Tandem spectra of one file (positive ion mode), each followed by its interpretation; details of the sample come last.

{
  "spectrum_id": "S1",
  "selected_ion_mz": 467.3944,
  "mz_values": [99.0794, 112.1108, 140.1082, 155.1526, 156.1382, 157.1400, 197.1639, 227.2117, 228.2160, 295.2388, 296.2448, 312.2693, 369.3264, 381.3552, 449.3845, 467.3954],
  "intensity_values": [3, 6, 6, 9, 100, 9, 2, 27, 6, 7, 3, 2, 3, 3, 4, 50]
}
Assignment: Candidate ion formulas, none certain: C26H51N4O3+ (score 0.70, explains 61%). The first would be C26H50N4O3 as [M+H]+. If C26H51N4O3+: fragments: 449.3845 C26H49N4O2+, 295.2388 C17H31N2O2+, 227.2117 C13H27N2O+, 156.1382 C9H18NO+. tR 297 s.

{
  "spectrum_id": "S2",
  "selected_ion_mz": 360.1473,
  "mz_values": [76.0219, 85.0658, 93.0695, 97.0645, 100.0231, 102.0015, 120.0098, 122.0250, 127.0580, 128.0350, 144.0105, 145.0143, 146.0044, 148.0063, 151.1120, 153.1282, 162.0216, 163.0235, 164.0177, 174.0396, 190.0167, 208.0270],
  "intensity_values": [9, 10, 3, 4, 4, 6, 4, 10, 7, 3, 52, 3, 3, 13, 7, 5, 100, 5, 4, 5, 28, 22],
  "label": ["C2H6NS+", "", "", "", "", "C3H4NOS+", "", "", "C7H11S+", "", "C5H6NO2S+", "", "", "C4H6NO3S+", "C10H15O+", "", "C5H8NO3S+", "", "", "C6H8NO5+", "C6H8NO4S+", "C6H10NO5S+"]
}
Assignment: Ion formula probably C16H26NO6S+. (p = 0.61). tR 290 s.

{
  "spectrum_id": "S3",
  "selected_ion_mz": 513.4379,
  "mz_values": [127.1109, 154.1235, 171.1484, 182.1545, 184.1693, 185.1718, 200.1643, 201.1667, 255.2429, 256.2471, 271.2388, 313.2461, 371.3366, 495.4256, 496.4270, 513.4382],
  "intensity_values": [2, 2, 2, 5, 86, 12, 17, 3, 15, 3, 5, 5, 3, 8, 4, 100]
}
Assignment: Candidate ion formulas, none certain: C28H57N4O4+ (score 0.80, explains 72%). The first would be C28H56N4O4 as [M+H]+. If C28H57N4O4+: peaks explained: 495.4256 C28H55N4O3+, 271.2388 C15H31N2O2+, 255.2429 C15H31N2O+, 200.1643 C11H22NO2+, 184.1693 C11H22NO+, 182.1545 C11H20NO+. tR 287 s.

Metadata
Source given for the study: food metagenome
Acquired on: maXis
Method: C18 reverse phase UHPLC, ESI positive, Bruker maXis impact HD
Setting: solid material, frozen
Extract: ethanol-water (19:1)
Material: Grain_mixtures_zoo_foods_corn_base
Food category: food_source_plant
Project: GFOP - Food - Beverage - Data set 1
